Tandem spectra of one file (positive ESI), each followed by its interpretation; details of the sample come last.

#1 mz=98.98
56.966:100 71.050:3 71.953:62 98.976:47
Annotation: Likely inorganic or metal-containing ion. Retention 2419 s.

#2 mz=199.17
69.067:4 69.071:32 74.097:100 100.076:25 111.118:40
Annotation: Low-mass fragments fit 111.118 C8H15+, 69.071 C5H9+. Retention 2422 s.

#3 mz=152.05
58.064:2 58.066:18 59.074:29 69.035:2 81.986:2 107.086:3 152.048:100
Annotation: Low-mass fragments fit 58.066 C3H8N+. Retention 2423 s.

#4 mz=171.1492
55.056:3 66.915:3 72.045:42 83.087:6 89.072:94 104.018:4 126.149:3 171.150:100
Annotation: Low-mass fragments fit 89.072 C3H9N2O+, 83.087 C6H11+, 72.045 C3H6NO+. Retention 2423 s.

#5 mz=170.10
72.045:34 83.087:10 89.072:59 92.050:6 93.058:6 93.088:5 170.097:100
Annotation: Low-mass fragments fit 83.087 C6H11+. Retention 2428 s.

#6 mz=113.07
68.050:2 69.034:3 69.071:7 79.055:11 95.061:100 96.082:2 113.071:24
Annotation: Low-mass fragments fit 95.061 C5H7N2+, 69.071 C5H9+. Retention 2437 s.

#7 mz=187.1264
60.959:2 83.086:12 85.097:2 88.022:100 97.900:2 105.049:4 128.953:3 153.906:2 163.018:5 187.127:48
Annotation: Low-mass fragments fit 83.086 C6H11+. Retention 2438 s.

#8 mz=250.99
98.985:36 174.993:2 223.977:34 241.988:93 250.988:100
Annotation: Likely inorganic or metal-containing ion. Retention 2442 s.

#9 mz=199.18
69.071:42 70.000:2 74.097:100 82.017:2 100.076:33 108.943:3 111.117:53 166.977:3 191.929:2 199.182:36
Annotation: Low-mass fragments fit 111.117 C8H15+, 100.076 C5H10NO+, 74.097 C4H12N+, 69.071 C5H9+. Retention 2443 s.

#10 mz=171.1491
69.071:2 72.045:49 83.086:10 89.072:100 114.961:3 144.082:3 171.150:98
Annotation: Low-mass fragments fit 89.072 C3H9N2O+, 83.086 C6H11+, 72.045 C3H6NO+. Retention 2445 s.

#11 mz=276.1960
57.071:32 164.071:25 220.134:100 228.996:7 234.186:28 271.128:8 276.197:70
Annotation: Low-mass fragments fit 57.071 C4H9+. Retention 2445 s.

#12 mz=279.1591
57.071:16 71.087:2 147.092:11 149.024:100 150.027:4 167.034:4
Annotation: Low-mass fragments fit 147.092 C9H11N2+, 57.071 C4H9+. Retention 2447 s.

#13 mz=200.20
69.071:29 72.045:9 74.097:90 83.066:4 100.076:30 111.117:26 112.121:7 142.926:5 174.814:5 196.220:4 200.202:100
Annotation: Low-mass fragments fit 111.117 C8H15+, 100.076 C5H10NO+, 74.097 C4H12N+, 72.045 C3H6NO+, 69.071 C5H9+. Retention 2449 s.

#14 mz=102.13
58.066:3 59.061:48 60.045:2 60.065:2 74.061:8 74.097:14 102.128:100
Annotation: Low-mass fragments fit 74.097 C4H12N+, 58.066 C3H8N+. Retention 2457 s.

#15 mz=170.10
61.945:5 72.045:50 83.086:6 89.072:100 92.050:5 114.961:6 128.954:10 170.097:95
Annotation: Low-mass fragments fit 83.086 C6H11+. Retention 2458 s.

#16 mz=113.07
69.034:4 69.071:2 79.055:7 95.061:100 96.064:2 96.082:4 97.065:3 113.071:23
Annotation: Low-mass fragments fit 95.061 C5H7N2+. Retention 2458 s.

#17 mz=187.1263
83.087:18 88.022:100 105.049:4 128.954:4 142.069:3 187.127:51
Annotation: Low-mass fragments fit 83.087 C6H11+. Retention 2459 s.

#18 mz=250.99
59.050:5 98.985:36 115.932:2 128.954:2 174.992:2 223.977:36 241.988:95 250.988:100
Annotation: Likely inorganic or metal-containing ion. Retention 2464 s.

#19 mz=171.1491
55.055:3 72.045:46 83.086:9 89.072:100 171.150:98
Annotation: Low-mass fragments fit 89.072 C3H9N2O+, 83.086 C6H11+, 72.045 C3H6NO+. Retention 2466 s.

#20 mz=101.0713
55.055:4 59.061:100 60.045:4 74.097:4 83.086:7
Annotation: Low-mass fragments fit 59.061 C2H7N2+. Retention 2469 s.

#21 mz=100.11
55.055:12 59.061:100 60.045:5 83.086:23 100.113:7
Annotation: No confident match or formula. Retention 2472 s.

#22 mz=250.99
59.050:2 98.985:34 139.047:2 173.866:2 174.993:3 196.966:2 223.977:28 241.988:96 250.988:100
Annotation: Likely inorganic or metal-containing ion. Retention 2474 s.

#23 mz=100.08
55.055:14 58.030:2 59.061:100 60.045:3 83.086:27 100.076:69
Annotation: Unknown. Retention 2475 s.

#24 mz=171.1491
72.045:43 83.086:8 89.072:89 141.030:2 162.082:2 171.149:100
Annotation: Low-mass fragments fit 89.072 C3H9N2O+, 83.086 C6H11+, 72.045 C3H6NO+. Retention 2476 s.

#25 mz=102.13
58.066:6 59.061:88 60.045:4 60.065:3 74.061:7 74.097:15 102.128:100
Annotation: Low-mass fragments fit 74.097 C4H12N+, 58.066 C3H8N+. Retention 2478 s.

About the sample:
Organism: Mycobacterium_sp
Acquired on: Q Exactive
Preparation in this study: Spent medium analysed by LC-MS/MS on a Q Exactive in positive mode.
Method: Q Exactive, positive mode, LC-MS/MS
Strain: URHB0044
Material: spent medium
Treatment: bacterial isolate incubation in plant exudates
Data set: Avena isolates exudates uptake
Accession: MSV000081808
